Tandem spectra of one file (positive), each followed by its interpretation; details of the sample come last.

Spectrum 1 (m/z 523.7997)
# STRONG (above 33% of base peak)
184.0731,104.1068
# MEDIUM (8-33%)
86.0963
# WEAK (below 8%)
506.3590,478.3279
Small ions: 104.1068 C5H14NO+, 86.0963 C5H12N+. Possible markers: 104.1068 (choline). RT 13.5 min.

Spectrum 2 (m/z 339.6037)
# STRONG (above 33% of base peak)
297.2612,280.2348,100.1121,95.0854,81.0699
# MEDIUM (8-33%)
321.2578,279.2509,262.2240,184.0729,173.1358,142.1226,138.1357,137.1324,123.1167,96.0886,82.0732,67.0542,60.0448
Small ions: 137.1324 C10H17+, 123.1167 C9H15+, 100.1121 C6H14N+, 95.0854 C7H11+, 81.0699 C6H9+, 67.0542 C5H7+, 60.0448 C2H6NO+. RT 13.4 min.

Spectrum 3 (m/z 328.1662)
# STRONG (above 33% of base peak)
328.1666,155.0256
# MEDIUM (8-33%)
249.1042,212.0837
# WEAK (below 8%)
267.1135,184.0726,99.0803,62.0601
Ranked ion formulas (unconfirmed): C17H27ClNO3+ (100% of fragment height). Small ions: 62.0601 C2H8NO+. RT 11.9 min.

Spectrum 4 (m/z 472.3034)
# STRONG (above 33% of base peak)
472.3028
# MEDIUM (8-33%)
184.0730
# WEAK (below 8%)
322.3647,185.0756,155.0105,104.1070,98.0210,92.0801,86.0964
Small ions: 104.1070 C5H14NO+, 86.0964 C5H12N+. RT 13.3 min.

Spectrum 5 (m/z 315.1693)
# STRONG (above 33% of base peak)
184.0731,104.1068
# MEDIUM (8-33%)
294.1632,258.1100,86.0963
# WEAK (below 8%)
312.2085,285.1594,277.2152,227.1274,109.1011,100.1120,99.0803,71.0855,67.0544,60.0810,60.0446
Small ions: 109.1011 C8H13+, 104.1068 C5H14NO+, 99.0803 C6H11O+, 86.0963 C5H12N+, 71.0855 C5H11+, 67.0544 C5H7+, 60.0810 C3H10N+, 60.0446 C2H6NO+. Possible markers: 104.1068 (choline). RT 13.2 min.

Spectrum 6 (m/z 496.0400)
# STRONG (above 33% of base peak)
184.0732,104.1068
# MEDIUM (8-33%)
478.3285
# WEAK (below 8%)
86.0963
Ranked ion formulas (unconfirmed): C16H20NO13P2+ (84% of fragment height). Small ions: 104.1068 C5H14NO+, 86.0963 C5H12N+. Possible markers: 104.1068 (choline). RT 13.4 min.

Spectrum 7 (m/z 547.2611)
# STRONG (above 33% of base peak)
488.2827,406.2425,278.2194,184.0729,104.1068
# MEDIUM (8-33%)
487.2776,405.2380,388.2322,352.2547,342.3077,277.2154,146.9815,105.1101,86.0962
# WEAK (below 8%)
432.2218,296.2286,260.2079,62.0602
Losses from the precursor: C2H8NO4P to 406.2425. Small ions: 104.1068 C5H14NO+, 86.0962 C5H12N+, 62.0602 C2H8NO+. Possible markers: 104.1068 (choline). RT 13.3 min.

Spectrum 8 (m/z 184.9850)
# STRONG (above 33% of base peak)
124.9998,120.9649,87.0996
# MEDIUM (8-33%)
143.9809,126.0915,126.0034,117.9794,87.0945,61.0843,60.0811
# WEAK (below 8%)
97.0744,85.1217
Not annotated. RT 13.3 min.

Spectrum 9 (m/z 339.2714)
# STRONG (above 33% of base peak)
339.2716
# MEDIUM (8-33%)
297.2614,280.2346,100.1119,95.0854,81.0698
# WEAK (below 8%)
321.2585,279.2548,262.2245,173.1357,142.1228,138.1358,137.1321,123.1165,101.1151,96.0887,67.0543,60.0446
Ion formula probably C20H36NO3+. The selected precursor is its M+1 isotope peak. RT 13.4 min.

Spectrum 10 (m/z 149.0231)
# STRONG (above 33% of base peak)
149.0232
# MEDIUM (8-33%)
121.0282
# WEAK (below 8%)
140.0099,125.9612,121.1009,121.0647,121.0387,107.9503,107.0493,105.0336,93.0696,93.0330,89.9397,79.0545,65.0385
The ion is C8H5O3+. RT 11.1 min.

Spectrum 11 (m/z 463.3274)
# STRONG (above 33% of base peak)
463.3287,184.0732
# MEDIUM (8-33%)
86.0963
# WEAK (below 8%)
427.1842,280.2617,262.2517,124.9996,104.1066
Small ions: 104.1066 C5H14NO+, 86.0963 C5H12N+. RT 13.2 min.

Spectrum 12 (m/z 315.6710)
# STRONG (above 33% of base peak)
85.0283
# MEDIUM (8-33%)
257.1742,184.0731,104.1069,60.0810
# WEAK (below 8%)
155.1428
Small ions: 104.1069 C5H14NO+, 85.0283 C4H5O2+, 60.0810 C3H10N+. Possible markers: 85.0283 (the acylcarnitine marker). RT 13.2 min.

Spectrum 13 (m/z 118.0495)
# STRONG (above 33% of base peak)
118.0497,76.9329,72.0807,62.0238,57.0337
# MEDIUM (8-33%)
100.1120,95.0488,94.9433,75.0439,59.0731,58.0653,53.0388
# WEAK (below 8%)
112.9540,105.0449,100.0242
Ion C4H8NO3+, likely [M+H]+ of C4H7NO3; structure open. RT 10.7 min.

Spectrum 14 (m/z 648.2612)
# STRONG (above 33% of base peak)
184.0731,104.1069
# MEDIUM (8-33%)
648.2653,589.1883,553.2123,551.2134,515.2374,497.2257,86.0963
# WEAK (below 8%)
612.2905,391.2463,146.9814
Losses from the precursor: C3H9N to 589.1883. Small ions: 104.1069 C5H14NO+, 86.0963 C5H12N+. Possible markers: 104.1069 (choline). RT 13.5 min.

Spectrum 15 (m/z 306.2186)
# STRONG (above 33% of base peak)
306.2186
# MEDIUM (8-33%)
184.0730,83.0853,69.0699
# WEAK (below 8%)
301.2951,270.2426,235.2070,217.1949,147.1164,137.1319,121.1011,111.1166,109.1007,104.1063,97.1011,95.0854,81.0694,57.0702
Losses from the precursor: HCl to 270.2426. Small ions: 147.1164 C11H15+, 137.1319 C10H17+, 121.1011 C9H13+, 111.1166 C8H15+, 109.1007 C8H13+, 104.1063 C5H14NO+, 97.1011 C7H13+, 95.0854 C7H11+, 83.0853 C6H11+, 81.0694 C6H9+, 69.0699 C5H9+, 57.0702 C4H9+. Possible markers: 104.1063 (choline). RT 13.1 min.

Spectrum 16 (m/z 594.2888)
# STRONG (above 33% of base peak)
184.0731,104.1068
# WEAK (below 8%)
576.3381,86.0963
Small ions: 104.1068 C5H14NO+, 86.0963 C5H12N+. Possible markers: 104.1068 (choline). RT 13.1 min.

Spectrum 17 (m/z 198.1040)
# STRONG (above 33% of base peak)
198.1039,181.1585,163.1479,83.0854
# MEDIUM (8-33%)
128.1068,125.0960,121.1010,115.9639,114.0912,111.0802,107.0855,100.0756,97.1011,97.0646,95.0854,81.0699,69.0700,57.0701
Small ions: 121.1010 C9H13+, 107.0855 C8H11+, 97.1011 C7H13+, 95.0854 C7H11+, 83.0854 C6H11+, 81.0699 C6H9+, 69.0700 C5H9+, 57.0701 C4H9+. RT 13.1 min.

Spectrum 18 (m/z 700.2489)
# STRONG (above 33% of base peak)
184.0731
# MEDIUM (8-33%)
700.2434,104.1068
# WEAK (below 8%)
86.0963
Ranked ion formulas (unconfirmed): C34H39FN3O12+ (95% of fragment height). Top candidate: [M+H]+ of C34H38FN3O12. Under C34H39FN3O12+: assigned ions: 184.0731 C4H11FN3O4+, 104.1068 C5H14NO+, 86.0963 C5H12N+. RT 13.3 min.

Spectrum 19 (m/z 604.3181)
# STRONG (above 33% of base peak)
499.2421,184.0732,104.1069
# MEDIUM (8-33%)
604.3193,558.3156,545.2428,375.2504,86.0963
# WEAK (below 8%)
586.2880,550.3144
Small ions: 104.1069 C5H14NO+, 86.0963 C5H12N+. Possible markers: 104.1069 (choline). RT 13.1 min.

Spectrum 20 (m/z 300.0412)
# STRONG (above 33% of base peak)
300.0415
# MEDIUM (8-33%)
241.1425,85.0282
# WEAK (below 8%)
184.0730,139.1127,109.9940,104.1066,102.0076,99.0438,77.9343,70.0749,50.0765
Small ions: 99.0438 C5H7O2+, 85.0282 C4H5O2+. RT 12.0 min.

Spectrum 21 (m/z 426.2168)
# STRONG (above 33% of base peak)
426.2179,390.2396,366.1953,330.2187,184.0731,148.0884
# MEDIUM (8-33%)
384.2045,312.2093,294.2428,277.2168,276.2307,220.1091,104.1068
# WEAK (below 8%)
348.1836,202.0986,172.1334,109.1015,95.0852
Losses from the precursor: HCl to 390.2396, C2H4O2 to 366.1953. Small ions: 172.1334 C9H18NO2+, 109.1015 C8H13+, 104.1068 C5H14NO+, 95.0852 C7H11+. Possible markers: 104.1068 (choline). RT 13.3 min.

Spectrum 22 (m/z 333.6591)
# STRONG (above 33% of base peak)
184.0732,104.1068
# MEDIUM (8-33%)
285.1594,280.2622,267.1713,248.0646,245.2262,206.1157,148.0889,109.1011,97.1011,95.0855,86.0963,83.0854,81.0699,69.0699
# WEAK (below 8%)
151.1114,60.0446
Small ions: 109.1011 C8H13+, 104.1068 C5H14NO+, 97.1011 C7H13+, 95.0855 C7H11+, 86.0963 C5H12N+, 83.0854 C6H11+, 81.0699 C6H9+, 69.0699 C5H9+, 60.0446 C2H6NO+. Possible markers: 104.1068 (choline). RT 13.4 min.

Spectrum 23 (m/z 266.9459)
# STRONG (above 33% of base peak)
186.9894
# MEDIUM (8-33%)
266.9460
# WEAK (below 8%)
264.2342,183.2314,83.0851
Losses from the precursor: SO3 to 186.9894. RT 11.3 min.

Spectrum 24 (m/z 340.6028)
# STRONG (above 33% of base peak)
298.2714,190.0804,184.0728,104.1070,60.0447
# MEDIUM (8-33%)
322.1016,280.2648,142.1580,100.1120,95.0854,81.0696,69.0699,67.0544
Small ions: 104.1070 C5H14NO+, 100.1120 C6H14N+, 95.0854 C7H11+, 81.0696 C6H9+, 69.0699 C5H9+, 67.0544 C5H7+, 60.0447 C2H6NO+. Possible markers: 104.1070 (choline). RT 13.4 min.

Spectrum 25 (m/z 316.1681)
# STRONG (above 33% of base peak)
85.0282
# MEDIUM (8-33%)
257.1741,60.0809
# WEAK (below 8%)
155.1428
Ranked ion formulas (unconfirmed): C14H26N3O3S+ (78% of fragment height). Small ions: 155.1428 C10H19O+, 85.0282 C4H5O2+, 60.0809 C3H10N+. Possible markers: 85.0282 (the acylcarnitine marker). RT 13.2 min.

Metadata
Organism: Homo sapiens
Material: serum
Method: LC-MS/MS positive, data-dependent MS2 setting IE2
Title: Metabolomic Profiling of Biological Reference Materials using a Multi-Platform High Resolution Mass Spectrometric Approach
Keywords: Metabolomics, Biofluid
Accession: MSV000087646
